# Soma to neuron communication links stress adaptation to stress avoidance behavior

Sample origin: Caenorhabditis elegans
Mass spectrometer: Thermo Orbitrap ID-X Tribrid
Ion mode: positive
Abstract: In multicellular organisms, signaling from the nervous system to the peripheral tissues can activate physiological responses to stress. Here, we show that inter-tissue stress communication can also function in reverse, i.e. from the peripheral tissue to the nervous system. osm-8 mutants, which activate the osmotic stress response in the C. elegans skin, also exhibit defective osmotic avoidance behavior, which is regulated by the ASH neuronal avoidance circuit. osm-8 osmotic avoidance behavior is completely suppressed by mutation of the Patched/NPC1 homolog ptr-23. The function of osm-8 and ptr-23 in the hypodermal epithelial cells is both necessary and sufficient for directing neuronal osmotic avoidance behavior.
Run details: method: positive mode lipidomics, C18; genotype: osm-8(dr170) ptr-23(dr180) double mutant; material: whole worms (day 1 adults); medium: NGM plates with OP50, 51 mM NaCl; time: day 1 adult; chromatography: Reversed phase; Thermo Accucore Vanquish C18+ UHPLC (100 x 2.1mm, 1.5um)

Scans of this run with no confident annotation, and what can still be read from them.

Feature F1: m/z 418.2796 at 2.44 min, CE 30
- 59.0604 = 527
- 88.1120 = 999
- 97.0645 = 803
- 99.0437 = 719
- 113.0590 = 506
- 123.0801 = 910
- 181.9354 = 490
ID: The ion is C21H40NO7+. This scan alone may not settle the call. The spectrum may be mixed.
Annotated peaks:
  m/z 88.1120 C5H14N+
  m/z 97.0645 C6H9O+
  m/z 99.0437 C5H7O2+
  m/z 113.0590 C6H9O2+
  m/z 123.0801 C8H11O+

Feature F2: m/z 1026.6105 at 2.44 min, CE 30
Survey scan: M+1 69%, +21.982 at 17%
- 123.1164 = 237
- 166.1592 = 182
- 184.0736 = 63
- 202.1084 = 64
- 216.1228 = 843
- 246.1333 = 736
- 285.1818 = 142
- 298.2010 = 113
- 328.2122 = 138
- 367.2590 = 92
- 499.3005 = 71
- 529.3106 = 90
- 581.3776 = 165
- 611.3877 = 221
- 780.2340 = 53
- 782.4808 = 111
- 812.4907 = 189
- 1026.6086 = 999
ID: Fragments with one fitting formula: 166.1592 C11H20N+, 123.1164 C9H15+.

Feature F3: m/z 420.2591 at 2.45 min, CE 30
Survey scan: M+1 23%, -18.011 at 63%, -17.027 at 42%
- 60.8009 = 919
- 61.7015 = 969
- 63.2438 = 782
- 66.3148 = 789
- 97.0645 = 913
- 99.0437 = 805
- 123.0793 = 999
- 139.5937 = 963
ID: Tentative composition C20H38NO8+. Some main peaks are unassigned, so the spectrum may be mixed.

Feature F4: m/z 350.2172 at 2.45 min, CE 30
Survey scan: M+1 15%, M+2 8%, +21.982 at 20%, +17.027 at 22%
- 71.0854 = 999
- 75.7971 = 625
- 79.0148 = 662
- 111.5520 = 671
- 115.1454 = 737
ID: Tentative composition C16H32NO7+. This scan alone may not settle the call. Some main peaks are unassigned, so the spectrum may be mixed.

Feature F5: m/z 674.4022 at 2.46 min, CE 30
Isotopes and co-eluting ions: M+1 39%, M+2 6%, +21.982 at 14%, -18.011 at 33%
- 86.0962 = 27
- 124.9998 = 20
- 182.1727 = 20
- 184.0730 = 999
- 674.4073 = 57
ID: Likely the lipid PS 28:3 (C34H60NO10P, [M+H]+).
Annotated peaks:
  m/z 184.0730 C5H15NO4P+
  m/z 674.4073 C34H61NO10P+ precursor

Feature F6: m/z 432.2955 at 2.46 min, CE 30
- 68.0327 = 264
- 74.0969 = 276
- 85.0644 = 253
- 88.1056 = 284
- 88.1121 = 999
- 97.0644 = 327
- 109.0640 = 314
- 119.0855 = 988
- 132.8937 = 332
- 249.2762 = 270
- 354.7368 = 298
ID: Tentative composition C22H42NO7+. This scan alone may not settle the call. The spectrum may be mixed.
Annotated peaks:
  m/z 74.0969 C4H12N+
  m/z 85.0644 C5H9O+
  m/z 88.1121 C5H14N+
  m/z 97.0644 C6H9O+
  m/z 109.0640 C7H9O+
  m/z 119.0855 C9H11+

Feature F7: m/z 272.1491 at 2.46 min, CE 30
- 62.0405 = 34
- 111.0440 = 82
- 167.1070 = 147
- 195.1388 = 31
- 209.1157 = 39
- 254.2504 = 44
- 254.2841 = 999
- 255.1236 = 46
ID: Tentative composition C13H22NO5+. This scan alone may not settle the call. Some main peaks are unassigned, so the spectrum may be mixed. The spectrum may be mixed.

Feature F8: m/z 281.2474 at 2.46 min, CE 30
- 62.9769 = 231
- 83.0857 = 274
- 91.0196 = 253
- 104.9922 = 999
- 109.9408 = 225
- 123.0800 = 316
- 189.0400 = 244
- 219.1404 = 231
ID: Tentative composition C18H33O2+. Some main peaks are unassigned, so the spectrum may be mixed. The spectrum may be mixed.

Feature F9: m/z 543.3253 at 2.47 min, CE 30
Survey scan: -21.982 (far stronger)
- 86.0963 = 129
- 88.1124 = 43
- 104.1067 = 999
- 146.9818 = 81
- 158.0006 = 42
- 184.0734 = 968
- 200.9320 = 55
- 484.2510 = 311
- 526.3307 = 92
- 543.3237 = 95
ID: The ion is C26H50NNaO7P+. What was isolated is the M+1 isotope of that ion.

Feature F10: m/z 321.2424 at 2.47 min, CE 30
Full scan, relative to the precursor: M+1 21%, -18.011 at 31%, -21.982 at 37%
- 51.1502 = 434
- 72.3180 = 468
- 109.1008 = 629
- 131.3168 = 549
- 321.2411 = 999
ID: The ion is C20H33O3+. This scan alone may not settle the call.

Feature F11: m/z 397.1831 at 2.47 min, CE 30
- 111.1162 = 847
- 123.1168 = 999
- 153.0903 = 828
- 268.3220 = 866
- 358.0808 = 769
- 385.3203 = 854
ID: Tentative composition C18H30NaO8+. This ion alone may not settle the call. The spectrum may be mixed.
Annotated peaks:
  m/z 111.1162 C8H15+
  m/z 123.1168 C9H15+
  m/z 153.0903 C9H13O2+

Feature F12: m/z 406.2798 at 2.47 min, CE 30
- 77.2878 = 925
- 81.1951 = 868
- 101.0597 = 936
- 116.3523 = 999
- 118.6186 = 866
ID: Tentative composition C20H40NO7+. This scan alone may not settle the call. Some main peaks are unassigned, so the spectrum may be mixed. The spectrum may be mixed.

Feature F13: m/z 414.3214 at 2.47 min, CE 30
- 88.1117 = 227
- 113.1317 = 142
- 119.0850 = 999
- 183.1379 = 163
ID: Tentative composition C23H44NO5+. This scan alone may not settle the call. The spectrum may be mixed.
Annotated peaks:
  m/z 88.1117 C5H14N+
  m/z 113.1317 C8H17+
  m/z 119.0850 C9H11+
  m/z 183.1379 C11H19O2+

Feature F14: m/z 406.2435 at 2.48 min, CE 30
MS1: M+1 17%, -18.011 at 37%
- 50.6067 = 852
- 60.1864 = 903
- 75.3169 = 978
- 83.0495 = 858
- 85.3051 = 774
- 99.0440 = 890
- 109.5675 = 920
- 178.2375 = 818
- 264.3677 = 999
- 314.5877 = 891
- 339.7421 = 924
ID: Tentative composition C19H36NO8+. This scan alone may not settle the call. Some main peaks are unassigned, so the spectrum may be mixed.

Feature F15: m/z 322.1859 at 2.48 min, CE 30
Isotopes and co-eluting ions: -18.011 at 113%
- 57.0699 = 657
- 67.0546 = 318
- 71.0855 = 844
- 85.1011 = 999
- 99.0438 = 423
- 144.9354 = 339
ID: Tentative composition C14H28NO7+. This ion alone may not settle the call.
Annotated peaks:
  m/z 57.0699 C4H9+
  m/z 67.0546 C5H7+
  m/z 71.0855 C5H11+
  m/z 85.1011 C6H13+
  m/z 99.0438 C5H7O2+

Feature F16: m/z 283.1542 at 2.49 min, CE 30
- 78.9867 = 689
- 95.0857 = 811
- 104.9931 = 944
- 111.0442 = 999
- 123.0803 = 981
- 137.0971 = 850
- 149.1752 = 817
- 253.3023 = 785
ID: Tentative composition C15H23O5+. This scan alone may not settle the call. The spectrum may be mixed.

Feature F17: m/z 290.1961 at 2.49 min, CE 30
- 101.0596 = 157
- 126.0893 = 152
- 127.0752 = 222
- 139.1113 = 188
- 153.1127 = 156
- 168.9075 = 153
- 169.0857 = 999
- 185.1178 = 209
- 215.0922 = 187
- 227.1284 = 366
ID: C14H28NO5+; most likely C14H24O5 as [M+NH4]+. No structure assigned. Some main peaks are unassigned, so the spectrum may be mixed. The spectrum may be mixed.

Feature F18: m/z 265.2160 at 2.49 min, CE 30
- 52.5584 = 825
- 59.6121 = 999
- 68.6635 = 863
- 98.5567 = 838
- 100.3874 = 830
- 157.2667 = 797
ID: Tentative composition C17H29O2+. Possibly formed in the source. Some main peaks are unassigned, so the spectrum may be mixed. The spectrum may be mixed.

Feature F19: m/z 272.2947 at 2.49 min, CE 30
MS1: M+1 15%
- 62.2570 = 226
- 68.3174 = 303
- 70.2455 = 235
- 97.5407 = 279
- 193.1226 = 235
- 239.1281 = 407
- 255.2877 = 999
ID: The ion is C17H38NO+. This scan alone may not settle the call. Some main peaks are unassigned, so the spectrum may be mixed.

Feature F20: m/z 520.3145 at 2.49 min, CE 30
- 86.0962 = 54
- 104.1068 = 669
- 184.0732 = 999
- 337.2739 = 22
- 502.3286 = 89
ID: Fragments with one fitting formula: 104.1068 C5H14NO+, 86.0962 C5H12N+. Often a marker: 104.1068 (choline); isomers are possible. Ranked ion formulas (unconfirmed): C29H43N3NaO4+ 0.24. The spectrum may be mixed.

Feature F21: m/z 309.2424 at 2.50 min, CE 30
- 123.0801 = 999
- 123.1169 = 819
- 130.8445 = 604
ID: Tentative composition C19H33O3+. The spectrum may be mixed.
Annotated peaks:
  m/z 123.0801 C8H11O+ (loss of C11H22O2)
  m/z 123.1169 C9H15+ (loss of C10H18O3)
Chance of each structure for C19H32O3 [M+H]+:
  CCCCC(CC)CC1(CC)C=C(CC)C(=CC(=O)OC)O1: 0.17
  9-(3,4-dimethyl-5-butylfuran-2-yl)-nonanoic acid, CCCCc1oc(CCCCCCCCC(=O)O)c(C)c1C: 0.05
  something else: 0.78

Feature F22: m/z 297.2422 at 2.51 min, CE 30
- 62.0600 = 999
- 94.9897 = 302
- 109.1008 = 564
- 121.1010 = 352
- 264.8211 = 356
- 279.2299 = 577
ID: Tentative composition C18H33O3+. Some main peaks are unassigned, so the spectrum may be mixed. The spectrum may be mixed.

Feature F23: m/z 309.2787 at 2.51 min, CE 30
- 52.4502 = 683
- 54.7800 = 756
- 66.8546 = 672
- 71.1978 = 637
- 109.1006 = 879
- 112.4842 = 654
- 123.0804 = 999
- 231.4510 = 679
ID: The ion is C20H37O2+. Some main peaks are unassigned, so the spectrum may be mixed. The spectrum may be mixed.

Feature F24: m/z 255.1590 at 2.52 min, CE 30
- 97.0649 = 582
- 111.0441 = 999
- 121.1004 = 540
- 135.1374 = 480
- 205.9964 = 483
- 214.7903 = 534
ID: Tentative composition C14H23O4+. The spectrum may be mixed.
Annotated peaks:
  m/z 97.0649 C6H9O+ (loss of C8H14O3)
  m/z 111.0441 C6H7O2+ (loss of C8H16O2)
  m/z 121.1004 C9H13+ (loss of C5H10O4)

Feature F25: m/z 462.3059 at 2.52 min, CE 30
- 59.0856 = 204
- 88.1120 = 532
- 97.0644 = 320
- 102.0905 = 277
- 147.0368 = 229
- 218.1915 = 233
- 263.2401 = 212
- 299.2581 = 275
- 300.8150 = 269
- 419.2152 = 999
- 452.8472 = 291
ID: Fragments with one fitting formula: 97.0644 C6H9O+, 88.1120 C5H14N+, 59.0856 C4H11+. The spectrum may be mixed.
